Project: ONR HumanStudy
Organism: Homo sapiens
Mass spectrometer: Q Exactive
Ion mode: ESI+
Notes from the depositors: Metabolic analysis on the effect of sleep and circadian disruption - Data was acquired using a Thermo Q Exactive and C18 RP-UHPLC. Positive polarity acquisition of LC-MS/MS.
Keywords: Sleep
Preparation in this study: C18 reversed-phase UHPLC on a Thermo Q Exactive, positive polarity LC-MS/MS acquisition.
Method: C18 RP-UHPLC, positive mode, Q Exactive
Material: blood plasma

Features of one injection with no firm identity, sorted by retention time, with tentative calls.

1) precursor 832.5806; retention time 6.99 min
picco 57.0703 int. 6 "C4H9+", picco 67.0545 int. 5 "C5H7+", picco 71.0858 int. 6 "C5H11+", picco 81.0699 int. 7 "C6H9+", picco 86.0964 int. 57 "C5H12N+", picco 95.0854 int. 7 "C7H11+", picco 146.9818 int. 100 "C2H5NaO4P+", picco 184.0733 int. 14, picco 649.5157 int. 16, picco 650.5197 int. 10, picco 651.5270 int. 5, picco 773.5081 int. 4 "C43H75NaO8P+ loss of C3H9N"
-> Ion C46H84NNaO8P+, likely [M+Na]+ of C46H84NO8P; structure open. Class: Glycerophospholipids. (p = 0.85)

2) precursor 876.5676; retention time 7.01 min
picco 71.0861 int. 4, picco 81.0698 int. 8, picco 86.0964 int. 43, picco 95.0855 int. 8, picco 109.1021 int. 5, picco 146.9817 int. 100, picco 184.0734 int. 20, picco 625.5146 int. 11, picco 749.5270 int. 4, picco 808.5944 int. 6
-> Fragments with one fitting formula: 109.1021 C8H13+, 95.0855 C7H11+, 86.0964 C5H12N+, 81.0698 C6H9+.

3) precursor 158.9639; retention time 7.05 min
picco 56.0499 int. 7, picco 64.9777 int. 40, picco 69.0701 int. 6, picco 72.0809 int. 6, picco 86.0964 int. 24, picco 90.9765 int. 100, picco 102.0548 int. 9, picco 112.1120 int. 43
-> No annotation.

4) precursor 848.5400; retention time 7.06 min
picco 57.0706 int. 4 "C4H9+", picco 67.0549 int. 4 "C5H7+", picco 81.0698 int. 7 "C6H9+", picco 86.0964 int. 45 "C5H12N+", picco 95.0853 int. 8 "C7H11+", picco 109.1022 int. 5, picco 146.9817 int. 100 "C2H5NaO4P+", picco 184.0759 int. 19 "C12H10NO+", picco 597.4854 int. 11, picco 598.4982 int. 5, picco 599.5109 int. 5, picco 721.4935 int. 4, picco 780.5521 int. 8
-> Best ion formula, uncertain: C45H80NNaO10P+. Another ion of the same compound would help confirm this. (p = 0.71)

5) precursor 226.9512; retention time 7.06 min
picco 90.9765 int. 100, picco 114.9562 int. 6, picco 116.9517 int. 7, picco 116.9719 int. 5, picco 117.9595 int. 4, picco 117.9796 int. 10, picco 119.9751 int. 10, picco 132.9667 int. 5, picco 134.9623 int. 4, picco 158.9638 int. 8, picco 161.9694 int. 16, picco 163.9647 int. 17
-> Reads as inorganic or metal-containing ion. (p = 0.80)

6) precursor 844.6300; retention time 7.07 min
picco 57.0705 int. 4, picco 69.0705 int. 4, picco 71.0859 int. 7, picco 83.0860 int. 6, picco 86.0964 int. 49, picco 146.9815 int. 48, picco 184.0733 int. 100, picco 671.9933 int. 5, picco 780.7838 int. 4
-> Fragments with one fitting formula: 86.0964 C5H12N+, 83.0860 C6H11+, 71.0859 C5H11+.

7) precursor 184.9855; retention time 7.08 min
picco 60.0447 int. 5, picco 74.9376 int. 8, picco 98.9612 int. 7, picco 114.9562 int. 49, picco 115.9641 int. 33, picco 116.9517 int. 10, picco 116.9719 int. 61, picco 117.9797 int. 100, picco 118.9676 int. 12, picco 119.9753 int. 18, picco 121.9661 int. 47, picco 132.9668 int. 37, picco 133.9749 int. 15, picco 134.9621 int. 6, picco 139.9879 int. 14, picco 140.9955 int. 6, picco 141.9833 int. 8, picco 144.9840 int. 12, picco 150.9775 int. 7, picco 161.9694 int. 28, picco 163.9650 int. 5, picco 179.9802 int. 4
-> Reads as inorganic or metal-containing ion. (p = 0.80)

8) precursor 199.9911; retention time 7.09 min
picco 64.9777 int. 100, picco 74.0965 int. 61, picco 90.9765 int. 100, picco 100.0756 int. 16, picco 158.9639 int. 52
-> Reads as inorganic or metal-containing ion. (p = 0.80)

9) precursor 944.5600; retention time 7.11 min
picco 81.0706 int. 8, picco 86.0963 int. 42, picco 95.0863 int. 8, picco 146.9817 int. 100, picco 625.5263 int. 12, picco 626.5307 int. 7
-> Fragments with one fitting formula: 95.0863 C7H11+, 86.0963 C5H12N+, 81.0706 C6H9+.

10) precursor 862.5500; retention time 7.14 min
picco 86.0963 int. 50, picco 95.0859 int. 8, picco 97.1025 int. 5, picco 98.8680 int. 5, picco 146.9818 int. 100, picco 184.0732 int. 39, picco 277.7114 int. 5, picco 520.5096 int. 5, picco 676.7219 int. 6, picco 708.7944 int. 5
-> Fragments with one fitting formula: 95.0859 C7H11+, 86.0963 C5H12N+.

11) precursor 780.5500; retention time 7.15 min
picco 57.0703 int. 6 "C4H9+", picco 67.0545 int. 6 "C5H7+", picco 71.0857 int. 5 "C5H11+", picco 81.0699 int. 9 "C6H9+", picco 83.0855 int. 4 "C6H11+", picco 86.0963 int. 44 "C5H12N+", picco 95.0854 int. 10 "C7H11+", picco 109.1011 int. 5 "C8H13+", picco 146.9817 int. 100 "C2H5NaO4P+", picco 184.0732 int. 24, picco 597.4841 int. 12, picco 598.4878 int. 6, picco 599.4983 int. 5, picco 721.4775 int. 5 "C39H71NaO8P+ loss of C3H9N"
-> Ion C42H80NNaO8P+, likely [M+Na]+ of C42H80NO8P; structure open. Class: Glycerophospholipids. (p = 0.82)

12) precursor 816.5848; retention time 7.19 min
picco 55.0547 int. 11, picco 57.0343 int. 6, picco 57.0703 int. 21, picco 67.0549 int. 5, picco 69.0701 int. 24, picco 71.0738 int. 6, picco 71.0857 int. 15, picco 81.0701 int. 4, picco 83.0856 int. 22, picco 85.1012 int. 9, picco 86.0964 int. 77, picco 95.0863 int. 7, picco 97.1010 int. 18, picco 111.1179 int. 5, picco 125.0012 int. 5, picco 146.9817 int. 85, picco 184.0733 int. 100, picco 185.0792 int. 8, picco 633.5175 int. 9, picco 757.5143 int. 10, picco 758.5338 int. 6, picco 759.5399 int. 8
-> Neutral losses: C3H9N to 757.5143. Fragments with one fitting formula: 97.1010 C7H13+, 95.0863 C7H11+, 86.0964 C5H12N+, 85.1012 C6H13+, 83.0856 C6H11+, 71.0857 C5H11+, 69.0701 C5H9+, 57.0703 C4H9+, 57.0343 C3H5O+, 55.0547 C4H7+.

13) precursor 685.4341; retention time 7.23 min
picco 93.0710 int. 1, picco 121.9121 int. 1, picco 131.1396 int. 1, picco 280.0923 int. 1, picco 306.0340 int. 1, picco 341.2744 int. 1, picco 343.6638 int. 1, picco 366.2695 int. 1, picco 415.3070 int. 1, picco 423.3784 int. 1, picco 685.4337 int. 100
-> Ion formula C42H63NaO4P+; adduct and structure open. Another ion of the same compound would help confirm this.

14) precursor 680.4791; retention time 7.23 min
picco 57.0703 int. 21 "C4H9+ (piece *C(C)(C)C)", picco 327.0770 int. 13 "C18H16O4P+", picco 383.1401 int. 32 "C22H24O4P+", picco 384.1440 int. 9, picco 439.2029 int. 57 "C26H32O4P+", picco 440.2063 int. 20, picco 495.2657 int. 100 "C30H40O4P+", picco 496.2693 int. 40, picco 497.2726 int. 5, picco 551.3286 int. 48 "C34H48O4P+", picco 552.3318 int. 23, picco 607.3901 int. 54 "C38H56O4P+ loss of C4H11N", picco 608.3934 int. 27, picco 663.4530 int. 27 "C42H64O4P+ loss of NH3", picco 664.4564 int. 16
-> [M+NH4]+ of C42H63O4P, probably Tris(2,4-di-tert-butylphenyl)phosphate, CC(C)(C)c1ccc(OP(=O)(Oc2ccc(C(C)(C)C)cc2C(C)(C)C)Oc2ccc(C(C)(C)C)cc2C(C)(C)C)c(C(C)(C)C)c1. Class: Organic phosphoric acids and derivatives. (p = 0.86).
Candidates for C42H63O4P [M+NH4]+, with the chance of each: Tris(2,4-di-tert-butylphenyl)phosphate, CC(C)(C)c1ccc(OP(=O)(Oc2ccc(C(C)(C)C)cc2C(C)(C)C)Oc2ccc(C(C)(C)C)cc2C(C)(C)C)c(C(C)(C)C)c1, p=0.86; something else, p=0.14

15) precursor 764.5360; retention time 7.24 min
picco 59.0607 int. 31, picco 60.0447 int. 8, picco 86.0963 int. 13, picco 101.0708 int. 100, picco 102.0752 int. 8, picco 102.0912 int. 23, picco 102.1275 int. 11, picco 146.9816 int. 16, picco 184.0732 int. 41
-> Fragments with one fitting formula: 102.1275 C6H16N+, 101.0708 C4H9N2O+, 86.0963 C5H12N+, 60.0447 C2H6NO+, 59.0607 C2H7N2+.

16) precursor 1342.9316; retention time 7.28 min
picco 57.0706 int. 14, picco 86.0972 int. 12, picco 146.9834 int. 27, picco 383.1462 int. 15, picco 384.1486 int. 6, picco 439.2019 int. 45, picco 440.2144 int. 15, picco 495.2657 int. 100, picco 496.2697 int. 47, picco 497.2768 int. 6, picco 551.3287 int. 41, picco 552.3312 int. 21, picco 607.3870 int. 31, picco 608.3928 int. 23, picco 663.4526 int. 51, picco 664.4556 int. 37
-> Ion formula C84H130NO8P2+; adduct and structure open. Another ion of the same compound would help confirm this.

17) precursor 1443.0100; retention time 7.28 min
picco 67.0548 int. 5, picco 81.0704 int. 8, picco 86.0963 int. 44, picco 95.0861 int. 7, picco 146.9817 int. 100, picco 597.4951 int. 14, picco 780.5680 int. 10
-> Fragments with one fitting formula: 95.0861 C7H11+, 86.0963 C5H12N+, 81.0704 C6H9+.

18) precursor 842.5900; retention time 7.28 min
picco 55.0549 int. 4 "C4H7+", picco 57.0706 int. 8 "C4H9+", picco 69.0705 int. 11 "C5H9+", picco 71.0860 int. 9 "C5H11+", picco 81.9917 int. 4 "C3NO2+", picco 83.0860 int. 8 "C6H11+", picco 86.0963 int. 67 "C5H12N+", picco 95.0858 int. 5 "C7H11+", picco 97.1015 int. 6 "C7H13+", picco 105.9440 int. 5, picco 146.9817 int. 96, picco 184.0734 int. 100 "C5H15NO4P+", picco 206.9873 int. 5, picco 208.9701 int. 5 "CH6O10P+", picco 265.7495 int. 6, picco 279.7899 int. 5, picco 319.2897 int. 5, picco 381.2301 int. 5, picco 466.7317 int. 6, picco 745.8422 int. 5
-> A weak lead: PC 38:4;O2, C46H84NO10P, [M+H]+. (p = 0.56)

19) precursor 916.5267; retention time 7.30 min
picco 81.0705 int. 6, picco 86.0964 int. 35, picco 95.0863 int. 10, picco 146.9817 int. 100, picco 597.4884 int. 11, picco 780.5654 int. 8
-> Fragments with one fitting formula: 95.0863 C7H11+, 86.0964 C5H12N+, 81.0705 C6H9+.

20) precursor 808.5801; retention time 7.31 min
picco 81.0698 int. 5 "C6H9+", picco 86.0963 int. 33 "C5H12N+", picco 95.0853 int. 5 "C7H11+", picco 124.9997 int. 4, picco 146.9817 int. 53 "C2H5NaO4P+", picco 184.0732 int. 100, picco 625.5149 int. 6
-> Best ion formula, uncertain: C44H84NNaO8P+. (p = 0.52)

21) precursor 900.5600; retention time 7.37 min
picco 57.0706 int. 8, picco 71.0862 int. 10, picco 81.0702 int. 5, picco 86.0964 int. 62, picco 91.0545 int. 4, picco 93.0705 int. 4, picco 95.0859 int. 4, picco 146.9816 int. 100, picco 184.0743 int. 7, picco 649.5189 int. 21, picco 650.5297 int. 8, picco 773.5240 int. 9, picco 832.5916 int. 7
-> Fragments with one fitting formula: 86.0964 C5H12N+, 81.0702 C6H9+, 71.0862 C5H11+, 57.0706 C4H9+.

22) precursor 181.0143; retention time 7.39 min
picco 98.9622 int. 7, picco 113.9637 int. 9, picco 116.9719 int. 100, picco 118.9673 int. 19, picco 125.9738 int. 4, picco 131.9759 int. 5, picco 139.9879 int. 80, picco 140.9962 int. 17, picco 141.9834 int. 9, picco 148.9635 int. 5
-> Reads as inorganic or metal-containing ion. (p = 0.80)
